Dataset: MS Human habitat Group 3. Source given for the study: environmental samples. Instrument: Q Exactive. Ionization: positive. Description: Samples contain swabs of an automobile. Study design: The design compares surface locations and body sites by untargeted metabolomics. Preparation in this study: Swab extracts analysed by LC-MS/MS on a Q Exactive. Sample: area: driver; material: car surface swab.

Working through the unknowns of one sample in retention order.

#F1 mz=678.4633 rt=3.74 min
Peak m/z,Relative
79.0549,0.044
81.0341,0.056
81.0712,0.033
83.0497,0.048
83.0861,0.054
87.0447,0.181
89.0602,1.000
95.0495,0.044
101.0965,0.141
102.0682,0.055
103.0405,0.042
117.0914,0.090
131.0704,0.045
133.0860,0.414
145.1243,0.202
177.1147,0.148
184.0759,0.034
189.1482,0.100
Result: By mass alone: 117.0914 C6H13O2+, 101.0965 C6H13O+, 89.0602 C4H9O2+, 87.0447 C4H7O2+, 83.0861 C6H11+, 81.0341 C5H5O+. Commonly read as 89.0602 (polyethylene glycol unit), though other structures fit.

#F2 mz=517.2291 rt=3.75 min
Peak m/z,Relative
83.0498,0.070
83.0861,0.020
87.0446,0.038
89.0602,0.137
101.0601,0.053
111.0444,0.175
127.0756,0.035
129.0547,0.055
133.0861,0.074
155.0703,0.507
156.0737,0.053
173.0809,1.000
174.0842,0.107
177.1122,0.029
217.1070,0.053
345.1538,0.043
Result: Ion C24H37O12+, likely [M+H]+ of C24H36O12; structure open. Estimated probability 0.81.
Annotated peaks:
- 345.1538 C16H25O8+
- 217.1070 C10H17O5+
- 173.0809 C8H13O4+
- 155.0703 C8H11O3+
- 129.0547 C6H9O3+
- 111.0444 C6H7O2+
- 101.0601 C5H9O2+
- 89.0602 C4H9O2+
- 83.0498 C5H7O+
Candidates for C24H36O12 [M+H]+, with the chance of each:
- O=C1CCCCC(=O)OCCOC(=O)CCCCC(=O)OCCOC(=O)CCCCC(=O)OCCO1 (in silico) (20%)
- not listed (80%)

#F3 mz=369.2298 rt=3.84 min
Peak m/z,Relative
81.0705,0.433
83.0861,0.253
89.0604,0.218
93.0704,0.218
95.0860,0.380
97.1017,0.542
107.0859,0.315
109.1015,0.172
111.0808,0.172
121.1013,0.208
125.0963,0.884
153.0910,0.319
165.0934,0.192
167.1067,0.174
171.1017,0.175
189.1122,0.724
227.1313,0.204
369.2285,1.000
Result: Tentative formulas, best first: C17H37O6S+ (score 0.39, explains 84%). By mass alone: 125.0963 C8H13O+, 121.1013 C9H13+, 111.0808 C7H11O+, 109.1015 C8H13+, 107.0859 C8H11+, 97.1017 C7H13+, 95.0860 C7H11+, 93.0704 C7H9+, 89.0604 C4H9O2+, 83.0861 C6H11+, 81.0705 C6H9+. Commonly read as 89.0604 (polyethylene glycol unit), though other structures fit.

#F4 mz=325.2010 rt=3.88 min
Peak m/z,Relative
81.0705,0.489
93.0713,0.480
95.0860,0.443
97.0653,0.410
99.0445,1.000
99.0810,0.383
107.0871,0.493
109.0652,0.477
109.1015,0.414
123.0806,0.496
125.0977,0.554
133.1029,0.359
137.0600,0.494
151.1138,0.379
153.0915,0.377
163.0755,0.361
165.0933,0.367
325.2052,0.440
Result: Ion C18H29O5+, likely [M+H]+ of C18H28O5; structure open. Estimated probability 0.87.
Annotated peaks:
- 325.2052 C18H29O5+ (precursor)
- 163.0755 C10H11O2+
- 153.0915 C9H13O2+
- 137.0600 C8H9O2+
- 123.0806 C8H11O+
- 109.1015 C8H13+
- 109.0652 C7H9O+
- 99.0810 C6H11O+
- 99.0445 C5H7O2+
- 97.0653 C6H9O+
- 95.0860 C7H11+
- 81.0705 C6H9+
Candidates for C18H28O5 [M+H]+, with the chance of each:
- Hymeglusin, CC(=CC(=O)O)C=C(C)CC(C)CCCCC1OC(=O)C1CO (9%)
- CC12CC3OCCCC3OC1CC1OC3CCCOC3CC1O2 (5%)
- not listed (86%)

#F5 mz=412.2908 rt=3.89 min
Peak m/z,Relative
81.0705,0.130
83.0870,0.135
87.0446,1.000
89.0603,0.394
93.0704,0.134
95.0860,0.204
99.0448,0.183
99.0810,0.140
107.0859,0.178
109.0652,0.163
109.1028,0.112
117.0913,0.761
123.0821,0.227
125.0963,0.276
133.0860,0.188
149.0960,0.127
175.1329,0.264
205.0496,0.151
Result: Ion C19H42NO8+, likely [M+NH4]+ of C19H38O8; structure open. Estimated probability 0.77.
Annotated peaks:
- 175.1329 C9H19O3+
- 149.0960 C10H13O+
- 125.0963 C8H13O+
- 117.0913 C6H13O2+
- 109.0652 C7H9O+
- 107.0859 C8H11+
- 99.0810 C6H11O+
- 99.0448 C5H7O2+
- 95.0860 C7H11+
- 93.0704 C7H9+
- 89.0603 C4H9O2+
- 87.0446 C4H7O2+
- 81.0705 C6H9+

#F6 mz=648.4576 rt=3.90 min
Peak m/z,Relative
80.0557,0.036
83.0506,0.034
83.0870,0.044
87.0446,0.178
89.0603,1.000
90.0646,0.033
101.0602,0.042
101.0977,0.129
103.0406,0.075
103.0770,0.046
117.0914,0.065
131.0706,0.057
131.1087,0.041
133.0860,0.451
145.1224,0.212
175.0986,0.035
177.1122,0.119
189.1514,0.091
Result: Tentative formulas, best first: C34H67NO8P+ (score 0.26, explains 62%). By mass alone: 131.0706 C6H11O3+, 117.0914 C6H13O2+, 89.0603 C4H9O2+, 87.0446 C4H7O2+. Commonly read as 89.0603 (polyethylene glycol unit), though other structures fit.

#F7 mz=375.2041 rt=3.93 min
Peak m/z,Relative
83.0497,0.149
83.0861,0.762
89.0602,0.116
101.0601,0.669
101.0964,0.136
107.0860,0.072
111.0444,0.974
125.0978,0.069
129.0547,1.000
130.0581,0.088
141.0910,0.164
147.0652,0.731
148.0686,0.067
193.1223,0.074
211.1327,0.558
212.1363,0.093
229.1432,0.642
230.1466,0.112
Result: By mass alone: 111.0444 C6H7O2+, 107.0860 C8H11+, 101.0964 C6H13O+, 101.0601 C5H9O2+, 89.0602 C4H9O2+, 83.0861 C6H11+, 83.0497 C5H7O+.

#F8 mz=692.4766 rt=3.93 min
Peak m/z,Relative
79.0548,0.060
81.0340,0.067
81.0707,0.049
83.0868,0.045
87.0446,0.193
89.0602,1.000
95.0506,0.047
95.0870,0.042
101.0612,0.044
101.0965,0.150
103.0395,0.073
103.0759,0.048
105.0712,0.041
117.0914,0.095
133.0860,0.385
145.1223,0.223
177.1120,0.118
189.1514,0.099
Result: Ion C32H70NO14+, likely [M+NH4]+ of C32H66O14; structure open. Estimated probability 0.75.
Annotated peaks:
- 177.1120 C8H17O4+
- 145.1223 C8H17O2+
- 117.0914 C6H13O2+
- 103.0759 C5H11O2+
- 103.0395 C4H7O3+
- 101.0965 C6H13O+
- 89.0602 C4H9O2+
- 87.0446 C4H7O2+
- 81.0707 C6H9+
- 81.0340 C5H5O+
- 79.0548 C6H7+

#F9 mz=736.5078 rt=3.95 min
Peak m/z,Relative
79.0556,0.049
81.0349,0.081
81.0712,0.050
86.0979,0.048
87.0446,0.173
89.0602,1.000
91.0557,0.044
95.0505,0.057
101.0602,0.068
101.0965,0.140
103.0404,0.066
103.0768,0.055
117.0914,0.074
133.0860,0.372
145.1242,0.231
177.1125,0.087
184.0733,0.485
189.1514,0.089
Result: By mass alone: 117.0914 C6H13O2+, 101.0965 C6H13O+, 101.0602 C5H9O2+, 89.0602 C4H9O2+, 87.0446 C4H7O2+. Commonly read as 89.0602 (polyethylene glycol unit), though other structures fit.

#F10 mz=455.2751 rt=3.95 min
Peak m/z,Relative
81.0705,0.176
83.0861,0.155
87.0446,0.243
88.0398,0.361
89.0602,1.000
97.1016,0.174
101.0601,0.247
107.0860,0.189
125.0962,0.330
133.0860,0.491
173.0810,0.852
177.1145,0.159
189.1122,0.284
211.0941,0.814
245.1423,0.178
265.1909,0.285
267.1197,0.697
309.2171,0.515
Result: Mass differences fit C6H10O4 to 309.2171. By mass alone: 107.0860 C8H11+, 101.0601 C5H9O2+, 97.1016 C7H13+, 89.0602 C4H9O2+, 88.0398 C3H6NO2+, 87.0446 C4H7O2+, 83.0861 C6H11+, 81.0705 C6H9+. Commonly read as 89.0602 (polyethylene glycol unit), though other structures fit.

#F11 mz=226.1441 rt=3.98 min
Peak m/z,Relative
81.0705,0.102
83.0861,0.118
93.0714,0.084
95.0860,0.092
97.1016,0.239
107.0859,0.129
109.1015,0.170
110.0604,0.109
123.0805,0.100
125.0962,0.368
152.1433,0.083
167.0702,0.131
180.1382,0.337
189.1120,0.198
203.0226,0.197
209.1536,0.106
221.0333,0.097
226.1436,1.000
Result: Ion C12H20NO3+, likely [M+H]+ of C12H19NO3; structure open. Estimated probability 0.86.
Annotated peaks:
- 226.1436 C12H20NO3+ (precursor)
- 180.1382 C11H18NO+
- 167.0702 C9H11O3+
- 152.1433 C10H18N+
- 125.0962 C8H13O+
- 123.0805 C8H11O+
- 110.0604 C6H8NO+
- 109.1015 C8H13+
- 107.0859 C8H11+
- 97.1016 C7H13+
- 95.0860 C7H11+
- 83.0861 C6H11+
- 81.0705 C6H9+

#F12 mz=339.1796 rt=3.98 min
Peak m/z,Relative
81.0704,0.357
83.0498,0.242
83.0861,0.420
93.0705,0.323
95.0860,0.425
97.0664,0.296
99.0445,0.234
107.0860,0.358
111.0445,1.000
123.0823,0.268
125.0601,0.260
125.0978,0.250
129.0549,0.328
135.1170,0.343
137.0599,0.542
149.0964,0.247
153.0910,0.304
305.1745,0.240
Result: Best ion formula, uncertain: C18H27O6+. Estimated probability 0.79.
Annotated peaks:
- 153.0910 C9H13O2+
- 149.0964 C10H13O+
- 137.0599 C8H9O2+
- 135.1170 C10H15+
- 129.0549 C6H9O3+
- 125.0601 C7H9O2+
- 111.0445 C6H7O2+
- 107.0860 C8H11+
- 99.0445 C5H7O2+
- 95.0860 C7H11+
- 93.0705 C7H9+
- 83.0861 C6H11+
- 83.0498 C5H7O+
- 81.0704 C6H9+

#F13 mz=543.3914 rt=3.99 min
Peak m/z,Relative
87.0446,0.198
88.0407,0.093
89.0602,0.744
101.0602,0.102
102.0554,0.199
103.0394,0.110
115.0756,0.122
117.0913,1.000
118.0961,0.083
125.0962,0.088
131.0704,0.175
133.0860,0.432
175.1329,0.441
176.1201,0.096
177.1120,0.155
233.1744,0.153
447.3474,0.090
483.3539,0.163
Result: By mass alone: 125.0962 C8H13O+, 117.0913 C6H13O2+, 115.0756 C6H11O2+, 103.0394 C4H7O3+, 102.0554 C4H8NO2+, 101.0602 C5H9O2+, 89.0602 C4H9O2+, 87.0446 C4H7O2+. Commonly read as 89.0602 (polyethylene glycol unit), though other structures fit.

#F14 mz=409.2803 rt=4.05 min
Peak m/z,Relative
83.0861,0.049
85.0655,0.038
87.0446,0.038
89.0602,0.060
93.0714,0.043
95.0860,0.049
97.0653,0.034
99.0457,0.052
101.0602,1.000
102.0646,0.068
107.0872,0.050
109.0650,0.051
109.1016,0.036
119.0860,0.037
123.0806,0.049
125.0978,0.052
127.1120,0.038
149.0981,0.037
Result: Tentative formulas, best first: C20H41O8+ (score 0.35, explains 69%). By mass alone: 109.0650 C7H9O+, 101.0602 C5H9O2+, 89.0602 C4H9O2+.

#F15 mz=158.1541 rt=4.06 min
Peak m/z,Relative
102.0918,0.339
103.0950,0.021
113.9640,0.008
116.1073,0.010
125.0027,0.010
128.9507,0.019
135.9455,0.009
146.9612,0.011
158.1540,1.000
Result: Ion C9H20NO+, likely [M+H]+ of C9H19NO; structure open. This scan alone may not settle the call. Estimated probability 0.89.
Annotated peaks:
- 158.1540 C9H20NO+ (precursor)
- 102.0918 C5H12NO+

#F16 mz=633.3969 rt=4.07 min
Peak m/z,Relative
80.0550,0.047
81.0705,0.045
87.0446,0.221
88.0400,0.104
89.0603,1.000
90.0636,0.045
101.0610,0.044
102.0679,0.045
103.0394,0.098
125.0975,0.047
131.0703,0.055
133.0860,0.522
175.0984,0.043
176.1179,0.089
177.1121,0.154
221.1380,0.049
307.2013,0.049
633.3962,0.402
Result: By mass alone: 103.0394 C4H7O3+, 89.0603 C4H9O2+, 88.0400 C3H6NO2+, 87.0446 C4H7O2+. Commonly read as 89.0603 (polyethylene glycol unit), though other structures fit.

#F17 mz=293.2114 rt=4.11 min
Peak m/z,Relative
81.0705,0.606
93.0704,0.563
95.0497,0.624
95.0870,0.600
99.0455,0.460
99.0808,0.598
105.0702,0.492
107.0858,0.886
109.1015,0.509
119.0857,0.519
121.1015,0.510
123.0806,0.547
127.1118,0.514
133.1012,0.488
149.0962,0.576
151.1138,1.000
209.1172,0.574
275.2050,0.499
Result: By mass alone: 123.0806 C8H11O+, 121.1015 C9H13+, 119.0857 C9H11+, 109.1015 C8H13+, 107.0858 C8H11+, 105.0702 C8H9+, 99.0808 C6H11O+, 95.0497 C6H7O+, 93.0704 C7H9+, 81.0705 C6H9+.

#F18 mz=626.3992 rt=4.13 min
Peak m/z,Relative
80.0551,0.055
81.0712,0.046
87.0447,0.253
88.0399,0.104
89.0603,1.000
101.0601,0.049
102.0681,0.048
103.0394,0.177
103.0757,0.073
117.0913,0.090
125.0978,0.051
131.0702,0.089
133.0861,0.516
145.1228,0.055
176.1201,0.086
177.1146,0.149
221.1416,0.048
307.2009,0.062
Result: By mass alone: 145.1228 C8H17O2+, 117.0913 C6H13O2+, 103.0757 C5H11O2+, 103.0394 C4H7O3+, 89.0603 C4H9O2+, 88.0399 C3H6NO2+, 87.0447 C4H7O2+. Commonly read as 89.0603 (polyethylene glycol unit), though other structures fit.

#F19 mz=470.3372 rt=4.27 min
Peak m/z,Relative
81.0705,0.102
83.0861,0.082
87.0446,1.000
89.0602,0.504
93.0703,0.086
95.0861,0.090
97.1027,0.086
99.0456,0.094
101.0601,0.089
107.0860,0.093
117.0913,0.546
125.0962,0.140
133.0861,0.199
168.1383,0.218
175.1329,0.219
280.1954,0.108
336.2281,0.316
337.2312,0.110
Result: By mass alone: 117.0913 C6H13O2+, 107.0860 C8H11+, 101.0601 C5H9O2+, 95.0861 C7H11+, 93.0703 C7H9+, 89.0602 C4H9O2+, 87.0446 C4H7O2+, 83.0861 C6H11+, 81.0705 C6H9+. Commonly read as 89.0602 (polyethylene glycol unit), though other structures fit.

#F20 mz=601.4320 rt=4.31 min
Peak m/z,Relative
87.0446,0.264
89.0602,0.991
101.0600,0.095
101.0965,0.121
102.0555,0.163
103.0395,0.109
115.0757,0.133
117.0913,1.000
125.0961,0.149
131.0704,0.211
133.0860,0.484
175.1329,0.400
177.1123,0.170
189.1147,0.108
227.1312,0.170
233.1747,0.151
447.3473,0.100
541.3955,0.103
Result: By mass alone: 117.0913 C6H13O2+, 115.0757 C6H11O2+, 103.0395 C4H7O3+, 102.0555 C4H8NO2+, 101.0965 C6H13O+, 101.0600 C5H9O2+, 89.0602 C4H9O2+, 87.0446 C4H7O2+. Commonly read as 89.0602 (polyethylene glycol unit), though other structures fit.

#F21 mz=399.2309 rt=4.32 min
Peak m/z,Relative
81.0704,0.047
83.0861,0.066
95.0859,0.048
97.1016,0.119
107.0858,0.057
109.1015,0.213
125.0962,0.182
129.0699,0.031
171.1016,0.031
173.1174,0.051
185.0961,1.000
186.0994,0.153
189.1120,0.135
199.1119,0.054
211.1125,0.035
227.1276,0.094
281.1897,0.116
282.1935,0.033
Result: Tentative formulas, best first: C20H35N2O4S+ (score 0.63, explains 100%). Top candidate: [M+H]+ of C20H34N2O4S. If C20H35N2O4S+: assigned ions: 281.1897 C12H29N2O3S+, 227.1276 C12H19O4+, 199.1119 C14H15O+, 189.1120 C9H17O4+, 185.0961 C13H13O+, 173.1174 C9H17O3+, 125.0962 C8H13O+, 109.1015 C8H13+, 107.0858 C8H11+, 97.1016 C7H13+, 95.0859 C7H11+, 83.0861 C6H11+, 81.0704 C6H9+.

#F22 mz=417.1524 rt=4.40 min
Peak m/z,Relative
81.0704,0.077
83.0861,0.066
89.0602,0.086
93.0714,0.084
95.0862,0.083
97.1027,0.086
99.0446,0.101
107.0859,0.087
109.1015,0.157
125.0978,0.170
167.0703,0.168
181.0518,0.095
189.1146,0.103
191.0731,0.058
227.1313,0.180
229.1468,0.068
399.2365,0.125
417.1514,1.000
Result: Ion formula C20H26NaO8+; adduct and structure open. This ion alone may not settle the call.

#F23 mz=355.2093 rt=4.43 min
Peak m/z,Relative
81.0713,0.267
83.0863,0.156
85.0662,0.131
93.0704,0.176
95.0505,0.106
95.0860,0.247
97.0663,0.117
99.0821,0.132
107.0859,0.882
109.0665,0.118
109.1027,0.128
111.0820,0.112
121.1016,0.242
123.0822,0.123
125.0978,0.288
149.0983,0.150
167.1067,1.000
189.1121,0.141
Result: Ion C19H31O6+, likely [M+H]+ of C19H30O6; structure open. This scan alone may not settle the call. Estimated probability 0.77.
Annotated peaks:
- 189.1121 C9H17O4+
- 167.1067 C10H15O2+
- 121.1016 C9H13+
- 107.0859 C8H11+
- 95.0860 C7H11+
- 93.0704 C7H9+
- 83.0863 C6H11+

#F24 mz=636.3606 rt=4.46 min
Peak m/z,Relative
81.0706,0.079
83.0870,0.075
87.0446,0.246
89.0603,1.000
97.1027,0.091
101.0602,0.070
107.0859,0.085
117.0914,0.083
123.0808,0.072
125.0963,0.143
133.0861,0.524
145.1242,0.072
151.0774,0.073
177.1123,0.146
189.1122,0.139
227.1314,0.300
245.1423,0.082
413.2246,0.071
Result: Best ion formula, uncertain: C30H54NO13+. This scan alone may not settle the call. Estimated probability 0.76.
Annotated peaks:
- 227.1314 C15H17NO+•
- 189.1122 C9H17O4+
- 177.1123 C8H17O4+
- 125.0963 C8H13O+
- 123.0808 C8H11O+
- 117.0914 C6H13O2+
- 107.0859 C8H11+
- 101.0602 C5H9O2+
- 89.0603 C4H9O2+
- 87.0446 C4H7O2+
- 81.0706 C6H9+

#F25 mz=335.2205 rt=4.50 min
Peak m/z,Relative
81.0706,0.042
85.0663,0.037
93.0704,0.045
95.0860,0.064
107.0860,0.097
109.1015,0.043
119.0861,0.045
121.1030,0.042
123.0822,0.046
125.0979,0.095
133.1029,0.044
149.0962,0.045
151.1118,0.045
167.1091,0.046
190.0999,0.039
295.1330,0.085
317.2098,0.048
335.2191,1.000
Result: Mass differences fit H2O to 317.2098. By mass alone: 119.0861 C9H11+, 109.1015 C8H13+, 107.0860 C8H11+, 95.0860 C7H11+, 93.0704 C7H9+, 81.0706 C6H9+.
